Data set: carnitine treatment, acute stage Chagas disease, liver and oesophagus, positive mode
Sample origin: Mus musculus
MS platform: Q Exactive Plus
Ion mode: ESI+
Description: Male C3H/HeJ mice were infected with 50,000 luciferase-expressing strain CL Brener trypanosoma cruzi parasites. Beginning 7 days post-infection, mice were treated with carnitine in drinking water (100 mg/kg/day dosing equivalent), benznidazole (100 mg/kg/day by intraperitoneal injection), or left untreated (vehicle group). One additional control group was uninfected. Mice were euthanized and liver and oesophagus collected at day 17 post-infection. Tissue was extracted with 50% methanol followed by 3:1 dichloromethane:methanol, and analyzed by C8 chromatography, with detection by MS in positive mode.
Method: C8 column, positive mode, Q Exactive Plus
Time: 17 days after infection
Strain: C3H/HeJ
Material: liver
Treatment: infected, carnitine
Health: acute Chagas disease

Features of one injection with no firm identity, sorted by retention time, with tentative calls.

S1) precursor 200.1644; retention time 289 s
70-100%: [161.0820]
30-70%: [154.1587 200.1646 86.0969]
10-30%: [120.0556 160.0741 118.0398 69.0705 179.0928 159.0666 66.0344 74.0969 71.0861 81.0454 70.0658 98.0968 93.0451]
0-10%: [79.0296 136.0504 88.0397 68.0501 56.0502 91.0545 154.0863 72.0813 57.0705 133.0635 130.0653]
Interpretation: Ion C11H22NO2+, likely [M+H]+ of C11H21NO2; structure open.

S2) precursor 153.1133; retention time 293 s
70-100%: [83.0495]
30-70%: [110.0714 [C5H8N3+ (loss of C2H5N)] 113.0346 112.0872 [C5H10N3+ (loss of C2H3N)] 110.0350 95.0607 [C5H7N2+ (loss of C2H6N2)]]
10-30%: [111.0799 122.0714 [C6H8N3+ (loss of CH5N)] 79.0548 67.0548 [C5H7+ (loss of C2H6N4)] 93.0702 153.1130 [C7H13N4+ (precursor)] 55.0549 [C4H7+ (loss of C3H6N4)] 83.0605 [C4H7N2+ (loss of C3H6N2)] 70.0657 [C4H8N+ (loss of C3H5N3)] 72.0449 136.0865 [C7H10N3+ (loss of NH3)] 88.0046 69.0704 [C5H9+ (loss of C2H4N4)] 81.0451 [C4H5N2+ (loss of C3H8N2)] 124.0866 [C6H10N3+ (loss of CH3N)] 111.0916 [C6H11N2+ (loss of CH2N2)] 81.0703 112.0507 111.0204 97.0651 151.0975 68.0501 [C4H6N+ (loss of C3H7N3)]]
Interpretation: Composition C7H13N4+; not identified further.

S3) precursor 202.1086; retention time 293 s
70-100%: [161.0819 [C8H9N4+ (loss of C2H3N)]]
30-70%: [202.1080 [C10H12N5+ (precursor)] 120.0556 [C6H6N3+ (loss of C4H6N2)]]
10-30%: [60.0451 154.1586 179.0927 86.0968 200.1641 93.0449 [C5H5N2+] 69.0703 [C5H9+] 66.0345 [C4H4N+]]
0-10%: [105.0697 68.0499 [C4H6N+] 134.0711 [C7H8N3+ (loss of C3H4N2)] 79.0296 [C4H3N2+] 160.0736 91.0544 [C7H7+] 118.0402 [C6H4N3+ (loss of C4H8N2)] 130.0651 81.0451 [C4H5N2+] 96.0447 200.1277 162.0864 121.0633 81.0339 61.0113 98.0965 159.0659 [C8H7N4+ (loss of C2H5N)]]
Interpretation: Composition C10H12N5+; not identified further. A better scan would help confirm this.

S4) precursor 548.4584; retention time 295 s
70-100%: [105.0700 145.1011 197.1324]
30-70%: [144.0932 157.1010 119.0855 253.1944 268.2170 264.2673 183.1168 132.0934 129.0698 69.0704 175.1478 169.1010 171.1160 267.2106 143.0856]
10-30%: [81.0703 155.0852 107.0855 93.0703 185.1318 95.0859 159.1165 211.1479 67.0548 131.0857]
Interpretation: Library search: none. Formula candidates: C34H63NO2P+ (score 0.08, explains 85%). Small ions: 169.1010 C13H13+, 159.1165 C12H15+, 157.1010 C12H13+, 155.0852 C12H11+, 145.1011 C11H13+, 143.0856 C11H11+, 131.0857 C10H11+, 129.0698 C10H9+, 119.0855 C9H11+, 107.0855 C8H11+, 105.0700 C8H9+, 95.0859 C7H11+, 93.0703 C7H9+, 81.0703 C6H9+, 69.0704 C5H9+, 67.0548 C5H7+.

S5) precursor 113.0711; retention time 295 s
70-100%: [83.0608 [C4H7N2+ (loss of CH2O)]]
10-30%: [70.0293 [C3H4NO+ (loss of C2H5N)] 96.0083 54.0345 [C3H4N+ (loss of C2H5NO)]]
0-10%: [70.0656 [C4H8N+ (loss of HNCO)] 68.0500 [C4H6N+ (loss of CH3NO)] 113.0709 [C5H9N2O+ (precursor)] 111.0918 84.0641 97.0098 86.0716 89.0022 95.0605 88.0044 69.0705 71.0609 95.0242 86.0603]
Interpretation: Ion C5H9N2O+, likely [M+H]+ of C5H8N2O; structure open.

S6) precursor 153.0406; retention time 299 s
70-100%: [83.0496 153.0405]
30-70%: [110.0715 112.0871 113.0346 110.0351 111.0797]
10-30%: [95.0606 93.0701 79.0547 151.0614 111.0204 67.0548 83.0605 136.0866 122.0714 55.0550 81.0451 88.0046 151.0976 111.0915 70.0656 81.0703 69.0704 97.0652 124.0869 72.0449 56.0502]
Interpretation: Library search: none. No formula scored well. Precursor loses HNCO to 110.0351. Small ions: 110.0351 C4H4N3O+, 83.0496 C5H7O+, 81.0451 C4H5N2+, 79.0547 C6H7+.

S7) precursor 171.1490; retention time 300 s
70-100%: [84.0448 [C4H6NO+ (loss of C5H13N)]]
30-70%: [130.0499 72.0449 [C3H6NO+ (loss of C6H13N)] 171.1488 [C9H19N2O+ (precursor)] 86.0968 [C5H12N+ (loss of C4H7NO)] 89.0713 [C3H9N2O+ (loss of C6H10)] 93.0576 [C6H7N+•] 81.0452 [C4H5N2+ (loss of C5H14O)] 92.0497 [C6H6N+ (loss of C3H13NO)]]
10-30%: [114.0551 70.0656 [C4H8N+] 83.0860 [C6H11+ (loss of C3H8N2O)] 55.0549 [C4H7+] 124.0864 56.0502 [C3H6N+] 69.0704 [C5H9+] 86.0603 [C4H8NO+ (loss of C5H11N)] 126.0914 [C7H12NO+ (loss of C2H7N)] 132.1016 126.1280 [C8H16N+ (loss of CH3NO)] 124.0764 83.0608 [C4H7N2+ (loss of C5H12O)] 98.0717 72.0815 [C4H10N+ (loss of C5H9NO)] 68.0500 [C4H6N+] 128.0705 84.0811 [C5H10N+ (loss of C4H9NO)]]
0-10%: [152.0704]
Interpretation: Ion formula probably C9H19N2O+.

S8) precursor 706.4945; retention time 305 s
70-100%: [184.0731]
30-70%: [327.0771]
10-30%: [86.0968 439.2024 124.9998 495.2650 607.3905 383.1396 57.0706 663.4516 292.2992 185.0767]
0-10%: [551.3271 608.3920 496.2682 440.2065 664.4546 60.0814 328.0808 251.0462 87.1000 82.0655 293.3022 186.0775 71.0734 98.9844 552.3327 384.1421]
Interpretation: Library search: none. No formula scored well. Small ions: 86.0968 C5H12N+, 60.0814 C3H10N+, 57.0706 C4H9+.

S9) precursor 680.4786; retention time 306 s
70-100%: [292.2992 [C20H38N+]]
30-70%: [327.0772 [C18H16O4P+] 439.2023 [C26H32O4P+] 57.0705 [C4H9+] 264.2680 [C18H34N+] 495.2648 [C30H40O4P+] 82.0656]
10-30%: [293.3028 383.1399 [C22H24O4P+] 607.3911 [C38H56O4P+ (loss of C4H11N)] 663.4526 [C42H64O4P+ (loss of NH3)] 496.2686 440.2075]
0-10%: [81.0703 [C6H9+] 310.3100 [C20H40NO+] 551.3265 328.0797 67.0548 [C5H7+] 265.2711 251.0462 [C12H12O4P+] 608.3958 95.0859 [C7H11+] 56.0502 69.0705 [C5H9+] 79.0548 [C6H7+] 664.4543 280.2985 93.0702 [C7H9+]]
Interpretation: Ion formula probably C42H67NO4P+.

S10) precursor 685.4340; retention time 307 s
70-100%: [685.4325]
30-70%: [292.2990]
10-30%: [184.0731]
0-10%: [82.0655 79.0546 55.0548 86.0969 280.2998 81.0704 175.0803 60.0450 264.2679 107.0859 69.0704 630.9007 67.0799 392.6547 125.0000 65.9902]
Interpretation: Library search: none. No formula scored well. Small ions: 107.0859 C8H11+, 86.0969 C5H12N+, 82.0655 C5H8N+, 81.0704 C6H9+, 79.0546 C6H7+, 69.0704 C5H9+, 60.0450 C2H6NO+, 55.0548 C4H7+.

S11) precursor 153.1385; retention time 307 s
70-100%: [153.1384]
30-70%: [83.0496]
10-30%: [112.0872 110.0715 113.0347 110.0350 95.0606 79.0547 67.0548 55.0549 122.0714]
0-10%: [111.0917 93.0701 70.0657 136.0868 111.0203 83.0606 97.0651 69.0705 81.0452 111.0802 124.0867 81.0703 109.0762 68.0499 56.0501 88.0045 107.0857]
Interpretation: Composition C9H17N2+; not identified further. A better scan would help confirm this.

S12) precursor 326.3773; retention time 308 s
70-100%: [326.3773 [C22H48N+ (precursor)]]
10-30%: [186.2213 [C12H28N+] 57.0705 [C4H9+]]
0-10%: [293.2112 72.0813 [C4H10N+] 81.0704 95.0857 71.0860 [C5H11+] 79.0546 91.0545 93.0702 67.0548 58.0658 [C3H8N+] 159.1165 184.0741 187.2248 145.1006 97.1017 [C7H13+] 143.0848 56.9988]
Interpretation: Likely Didecyl-dimethylammonium, CCCCCCCCCC[N+](C)(C)CCCCCCCCCC or a close isomer (C22H48N, [M]+). Likely class: Organonitrogen compounds.
Chance of each structure for C22H48N [M]+: Didecyl-dimethylammonium, CCCCCCCCCC[N+](C)(C)CCCCCCCCCC 0.88 | other 0.12

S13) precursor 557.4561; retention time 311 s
70-100%: [95.0495 [C6H7O+]]
10-30%: [119.0858 [C9H11+] 256.2177 [C19H28+•] 145.1011 [C11H13+] 105.0701 [C8H9+] 81.0704 [C6H9+] 161.1325 [C12H17+] 255.2093 95.0860 [C7H11+] 109.1011 [C8H13+] 171.1165 [C13H15+] 159.1164 [C12H15+] 264.2674 157.1008 [C12H13+] 175.1476 [C13H19+] 133.1008 [C10H13+] 203.1794 [C15H23+] 67.0547 [C5H7+] 173.1321 [C13H17+] 69.0705 [C5H9+] 185.1321 [C14H17+] 107.0857 [C8H11+] 213.1636 [C16H21+] 93.0703 [C7H9+] 147.1165 [C11H15+] 267.2101 [C20H27+]]
0-10%: [199.1480 [C15H19+] 121.1011 [C9H13+]]
Interpretation: Ion formula probably C36H61O4+.

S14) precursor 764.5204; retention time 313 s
70-100%: [184.0732 [C5H15NO4P+]]
30-70%: [623.5020 86.0968 [C5H12N+]]
10-30%: [91.0546 [C7H7+] 124.9998 [C2H6O4P+] 67.0548 [C5H7+] 57.0706 [C4H9+] 185.0767 81.0703 [C6H9+] 624.5049 95.0858 [C7H11+] 79.0547 [C6H7+] 93.0702 [C7H9+] 71.0861 [C5H11+] 105.0701 [C8H9+]]
0-10%: [186.0775 60.0815 [C3H10N+] 117.0699 [C9H9+] 55.0549 [C4H7+] 69.0704 [C5H9+] 85.1016 [C6H13+] 131.0855 [C10H11+] 119.0856 [C9H11+] 625.5141 87.1000 109.1014 [C8H13+] 98.9843 [H4O4P+] 107.0857 [C8H11+]]
Interpretation: Ion formula probably C43H75NO8P+. Likely class: Glycerophospholipids.

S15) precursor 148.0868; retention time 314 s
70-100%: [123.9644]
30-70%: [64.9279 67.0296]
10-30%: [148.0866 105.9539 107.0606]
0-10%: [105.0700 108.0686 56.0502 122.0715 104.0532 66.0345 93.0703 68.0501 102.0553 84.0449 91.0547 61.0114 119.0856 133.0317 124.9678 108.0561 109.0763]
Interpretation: Ion formula probably C8H10N3+. Some main peaks are unassigned, so the spectrum may be mixed.
